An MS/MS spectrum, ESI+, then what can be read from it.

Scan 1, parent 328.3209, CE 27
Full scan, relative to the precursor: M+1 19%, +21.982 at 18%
89.913 = 10
95.085 = 21 C7H11+
99.136 = 11
109.100 = 17 C8H13+
226.884 = 21
310.308 = 35 C20H40NO+
311.292 = 100 C20H39O2+
323.892 = 11
328.319 = 39 precursor
Interpretation: [M+H]+ of C20H41NO2; a weak lead is N-(3-hydroxypropyl)heptadecanamide, CCCCCCCCCCCCCCCCC(=O)NCCCO or something close to it. Likely class: Organonitrogen compounds. (p = 0.52). It comes off at 404 s.
Ranked candidates for C20H41NO2 [M+H]+: 0.30 NAE 18:0, CCCCCCCCCCCCCCCCCC(=O)NCCO; 0.03 N-(3-hydroxypropyl)heptadecanamide, CCCCCCCCCCCCCCCCC(=O)NCCCO; 0.67 other

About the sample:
Source: Helicoverpa armigera
Instrument: Thermo Fusion Tribrid Orbitrap
Material: whole larvae
Time: late response (48 h)
Method: positive mode
Medium: artificial diet
Treatment: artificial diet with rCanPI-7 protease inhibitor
This injection: sample source: Late
Study: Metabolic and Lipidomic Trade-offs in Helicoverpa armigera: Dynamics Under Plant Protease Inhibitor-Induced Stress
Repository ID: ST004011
